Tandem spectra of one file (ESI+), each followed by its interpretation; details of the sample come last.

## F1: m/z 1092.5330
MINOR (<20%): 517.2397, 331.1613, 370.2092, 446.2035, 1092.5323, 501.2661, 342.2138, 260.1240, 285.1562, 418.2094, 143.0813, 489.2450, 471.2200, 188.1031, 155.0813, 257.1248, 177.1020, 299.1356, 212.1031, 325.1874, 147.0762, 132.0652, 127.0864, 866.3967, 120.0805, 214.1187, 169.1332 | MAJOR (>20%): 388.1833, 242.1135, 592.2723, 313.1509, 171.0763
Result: Fragments with one fitting formula: 171.0763 C7H11N2O3+, 143.0813 C6H11N2O2+. Observed at 147 s.

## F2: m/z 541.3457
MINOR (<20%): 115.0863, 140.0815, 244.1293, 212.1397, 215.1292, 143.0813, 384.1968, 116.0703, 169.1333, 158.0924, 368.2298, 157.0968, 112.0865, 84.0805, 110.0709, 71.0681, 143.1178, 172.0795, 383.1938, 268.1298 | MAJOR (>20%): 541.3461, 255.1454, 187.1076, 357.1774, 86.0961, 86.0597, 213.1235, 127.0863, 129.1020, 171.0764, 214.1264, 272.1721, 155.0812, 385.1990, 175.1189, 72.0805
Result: Fragments with one fitting formula: 171.0764 C7H11N2O3+, 158.0924 C6H12N3O2+, 143.1178 C7H15N2O+, 143.0813 C6H11N2O2+, 140.0815 C6H10N3O+, 116.0703 C5H10NO2+, 115.0863 C5H11N2O+, 112.0865 C5H10N3+, 110.0709 C5H8N3+, 86.0961 C5H12N+, 86.0597 C4H8NO+, 84.0805 C5H10N+, 72.0805 C4H10N+. Commonly read as 86.0961 (leucine or isoleucine immonium), though other structures fit. Observed at 147 s.

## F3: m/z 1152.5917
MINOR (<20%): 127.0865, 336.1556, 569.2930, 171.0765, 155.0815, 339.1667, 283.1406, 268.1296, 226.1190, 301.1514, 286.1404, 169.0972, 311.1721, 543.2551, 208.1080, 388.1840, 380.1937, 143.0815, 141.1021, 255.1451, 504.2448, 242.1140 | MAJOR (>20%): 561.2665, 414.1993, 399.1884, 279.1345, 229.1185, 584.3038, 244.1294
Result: Fragments with one fitting formula: 171.0765 C7H11N2O3+. Observed at 147 s.

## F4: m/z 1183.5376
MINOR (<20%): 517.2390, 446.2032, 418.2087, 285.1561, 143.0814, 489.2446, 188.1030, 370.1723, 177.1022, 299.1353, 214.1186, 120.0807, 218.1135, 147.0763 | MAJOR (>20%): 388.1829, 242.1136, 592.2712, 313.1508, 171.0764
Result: Ion C52H75N14O18+, likely [2M+H]+ of C26H37N7O9; structure open. Another ion of the same compound would help confirm this. (p = 0.73). Observed at 147 s.
Peaks:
242.1136 C10H16N3O4+
188.1030 C7H14N3O3+
171.0764 C7H11N2O3+
143.0814 C6H11N2O2+

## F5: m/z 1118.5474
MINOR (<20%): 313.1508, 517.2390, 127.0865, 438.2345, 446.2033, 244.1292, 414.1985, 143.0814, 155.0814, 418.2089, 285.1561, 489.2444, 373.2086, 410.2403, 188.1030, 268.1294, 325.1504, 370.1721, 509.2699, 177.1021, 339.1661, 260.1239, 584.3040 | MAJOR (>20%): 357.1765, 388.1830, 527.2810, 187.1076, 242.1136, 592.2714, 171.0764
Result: Fragments with one fitting formula: 171.0764 C7H11N2O3+, 143.0814 C6H11N2O2+. Observed at 148 s.

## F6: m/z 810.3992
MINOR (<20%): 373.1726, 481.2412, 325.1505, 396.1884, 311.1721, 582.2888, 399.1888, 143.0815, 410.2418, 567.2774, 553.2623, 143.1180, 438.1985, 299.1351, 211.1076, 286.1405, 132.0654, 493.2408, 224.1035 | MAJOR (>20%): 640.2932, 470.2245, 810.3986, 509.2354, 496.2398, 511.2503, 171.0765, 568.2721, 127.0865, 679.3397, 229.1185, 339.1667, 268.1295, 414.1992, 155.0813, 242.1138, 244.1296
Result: Fragments with one fitting formula: 171.0765 C7H11N2O3+, 143.1180 C7H15N2O+, 143.0815 C6H11N2O2+, 132.0654 C5H10NO3+. Observed at 148 s.

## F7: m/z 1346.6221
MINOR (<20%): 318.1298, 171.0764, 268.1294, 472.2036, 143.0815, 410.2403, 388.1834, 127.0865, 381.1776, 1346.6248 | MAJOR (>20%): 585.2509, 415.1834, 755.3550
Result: Ion formula probably C52H92N13O28+. Another ion of the same compound would help confirm this. Much of the strong signal is not assigned to this ion. Observed at 148 s.

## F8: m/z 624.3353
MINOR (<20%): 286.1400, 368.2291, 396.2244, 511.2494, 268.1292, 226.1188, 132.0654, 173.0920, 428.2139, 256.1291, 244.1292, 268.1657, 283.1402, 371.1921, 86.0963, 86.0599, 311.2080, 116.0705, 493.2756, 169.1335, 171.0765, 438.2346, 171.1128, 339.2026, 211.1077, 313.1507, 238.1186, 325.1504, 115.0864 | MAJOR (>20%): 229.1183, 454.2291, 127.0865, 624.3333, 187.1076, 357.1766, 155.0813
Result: Ion C28H46N7O9+, likely [M+H]+ of C28H45N7O9; structure open. (p = 0.88). Observed at 149 s.
Peaks:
624.3333 C28H46N7O9+ precursor
511.2494 C22H35N6O8+ (C6H11NO lost)
493.2756 C23H37N6O6+ (C5H9NO3 lost)
454.2291 C20H32N5O7+ (C8H14N2O2 lost)
438.2346 C20H32N5O6+ (C8H14N2O3 lost)
428.2139 C18H30N5O7+ (C10H16N2O2 lost)
371.1921 C16H27N4O6+
357.1766 C15H25N4O6+
286.1400 C12H20N3O5+
283.1402 C12H19N4O4+
268.1657 C13H22N3O3+
268.1292 C12H18N3O4+
256.1291 C11H18N3O4+
244.1292 C10H18N3O4+
238.1186 C11H16N3O3+
229.1183 C10H17N2O4+
226.1188 C10H16N3O3+
211.1077 C10H15N2O3+
187.1076 C8H15N2O3+
173.0920 C7H13N2O3+
171.1128 C8H15N2O2+
171.0765 C7H11N2O3+
169.1335 C9H17N2O+
132.0654 C5H10NO3+
116.0705 C5H10NO2+
86.0963 C5H12N+
86.0599 C4H8NO+

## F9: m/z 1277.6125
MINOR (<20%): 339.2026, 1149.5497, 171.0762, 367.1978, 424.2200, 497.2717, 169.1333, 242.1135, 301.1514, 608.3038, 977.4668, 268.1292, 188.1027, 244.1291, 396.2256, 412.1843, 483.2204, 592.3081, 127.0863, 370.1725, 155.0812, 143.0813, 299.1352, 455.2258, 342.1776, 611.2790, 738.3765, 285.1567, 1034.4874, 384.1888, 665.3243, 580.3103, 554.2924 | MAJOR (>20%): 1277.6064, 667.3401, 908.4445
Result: Fragments with one fitting formula: 171.0762 C7H11N2O3+, 143.0813 C6H11N2O2+. Observed at 149 s.

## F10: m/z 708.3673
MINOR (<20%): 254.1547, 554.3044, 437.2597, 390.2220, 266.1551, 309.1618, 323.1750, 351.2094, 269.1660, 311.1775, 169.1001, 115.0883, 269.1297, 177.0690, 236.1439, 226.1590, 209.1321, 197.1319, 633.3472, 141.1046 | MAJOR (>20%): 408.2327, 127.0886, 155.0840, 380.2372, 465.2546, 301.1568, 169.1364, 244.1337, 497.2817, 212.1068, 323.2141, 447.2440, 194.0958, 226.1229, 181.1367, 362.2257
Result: Ion C31H50N9O10+, likely [M+H]+ of C31H49N9O10; structure open. This scan alone may not settle the call. (p = 0.77). Observed at 150 s.
Peaks:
554.3044 C23H40N9O7+ (C8H10O3 lost)
362.2257 C12H28N9O4+
323.2141 C10H27N8O4+
323.1750 C20H23N2O2+
311.1775 C8H23N8O5+
309.1618 C8H21N8O5+
269.1660 C17H21N2O+
269.1297 C16H17N2O2+
266.1551 C18H20NO+
254.1547 C17H20NO+
244.1337 C15H18NO2+
236.1439 C17H18N+
226.1590 C16H20N+
226.1229 C15H16NO+
212.1068 C14H14NO+
209.1321 C16H17+
197.1319 C15H17+
194.0958 C14H12N+

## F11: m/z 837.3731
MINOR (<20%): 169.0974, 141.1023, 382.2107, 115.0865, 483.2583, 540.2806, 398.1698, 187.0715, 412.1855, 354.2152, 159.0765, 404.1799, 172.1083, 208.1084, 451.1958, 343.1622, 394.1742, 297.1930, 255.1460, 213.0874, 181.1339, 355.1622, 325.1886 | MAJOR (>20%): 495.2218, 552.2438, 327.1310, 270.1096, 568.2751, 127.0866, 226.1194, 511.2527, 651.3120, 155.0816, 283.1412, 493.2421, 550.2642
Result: Fragments with one fitting formula: 172.1083 C7H14N3O2+, 169.0974 C8H13N2O2+, 159.0765 C6H11N2O3+, 141.1023 C7H13N2O+, 115.0865 C5H11N2O+. Observed at 150 s.

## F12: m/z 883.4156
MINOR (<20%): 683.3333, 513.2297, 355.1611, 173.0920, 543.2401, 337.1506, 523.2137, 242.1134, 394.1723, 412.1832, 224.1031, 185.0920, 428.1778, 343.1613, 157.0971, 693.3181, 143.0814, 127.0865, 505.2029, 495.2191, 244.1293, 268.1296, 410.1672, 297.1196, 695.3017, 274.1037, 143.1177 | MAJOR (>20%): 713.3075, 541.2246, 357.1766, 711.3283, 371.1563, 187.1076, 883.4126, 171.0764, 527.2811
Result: Fragments with one fitting formula: 173.0920 C7H13N2O3+, 171.0764 C7H11N2O3+, 157.0971 C7H13N2O2+, 143.0814 C6H11N2O2+. Observed at 151 s.

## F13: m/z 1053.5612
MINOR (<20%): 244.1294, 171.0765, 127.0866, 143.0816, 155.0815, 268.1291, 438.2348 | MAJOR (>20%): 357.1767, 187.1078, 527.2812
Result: Ion C46H77N12O16+, likely [2M+H]+ of C23H38N6O8; structure open. Another ion of the same compound would help confirm this. (p = 0.86). Observed at 152 s.
Peaks:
244.1294 C10H18N3O4+
187.1078 C8H15N2O3+
171.0765 C7H11N2O3+

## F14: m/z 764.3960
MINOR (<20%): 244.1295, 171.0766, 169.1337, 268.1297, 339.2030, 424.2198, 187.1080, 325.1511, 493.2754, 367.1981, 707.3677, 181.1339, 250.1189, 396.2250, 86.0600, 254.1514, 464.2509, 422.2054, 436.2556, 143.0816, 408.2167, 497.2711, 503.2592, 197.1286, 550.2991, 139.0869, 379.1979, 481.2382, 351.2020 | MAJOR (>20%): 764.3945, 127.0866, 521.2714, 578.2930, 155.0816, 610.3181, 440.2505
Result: Fragments with one fitting formula: 171.0766 C7H11N2O3+, 169.1337 C9H17N2O+, 143.0816 C6H11N2O2+, 139.0869 C7H11N2O+, 86.0600 C4H8NO+. Observed at 152 s.

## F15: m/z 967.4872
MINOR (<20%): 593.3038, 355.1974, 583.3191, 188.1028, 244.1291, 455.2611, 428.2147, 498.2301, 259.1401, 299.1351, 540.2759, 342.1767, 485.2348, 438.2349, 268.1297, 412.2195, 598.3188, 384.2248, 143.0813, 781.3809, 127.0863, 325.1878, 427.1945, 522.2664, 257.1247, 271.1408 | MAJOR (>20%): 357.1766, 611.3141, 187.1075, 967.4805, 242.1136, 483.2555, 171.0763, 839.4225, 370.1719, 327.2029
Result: Ion C41H67N12O15+, likely [M+H]+ of C41H66N12O15; structure open. (p = 0.74). Observed at 153 s.
Peaks:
967.4805 C41H67N12O15+ precursor
839.4225 C31H59N12O15+ (C10H8 lost)
781.3809 C28H53N12O14+ (C13H14O lost)
259.1401 C10H19N4O4+
257.1247 C10H17N4O4+
244.1291 C10H18N3O4+
242.1136 C10H16N3O4+
188.1028 C7H14N3O3+
187.1075 C8H15N2O3+
171.0763 C7H11N2O3+
143.0813 C6H11N2O2+

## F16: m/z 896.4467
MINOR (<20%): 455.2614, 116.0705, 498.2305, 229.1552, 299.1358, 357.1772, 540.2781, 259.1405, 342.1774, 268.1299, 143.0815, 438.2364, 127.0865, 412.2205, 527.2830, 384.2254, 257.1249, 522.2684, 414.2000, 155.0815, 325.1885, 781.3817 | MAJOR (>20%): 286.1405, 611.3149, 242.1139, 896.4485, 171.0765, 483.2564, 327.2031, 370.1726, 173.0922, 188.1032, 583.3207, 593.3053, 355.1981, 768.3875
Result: Fragments with one fitting formula: 173.0922 C7H13N2O3+, 171.0765 C7H11N2O3+, 143.0815 C6H11N2O2+, 116.0705 C5H10NO2+. Observed at 154 s.

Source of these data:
Species: Burkholderia
Mass spectrometer: Orbitrap ID-X
Extract: XAD resin
Method: Orbitrap ID-X LC-MS/MS
Medium: 2S4G
Study: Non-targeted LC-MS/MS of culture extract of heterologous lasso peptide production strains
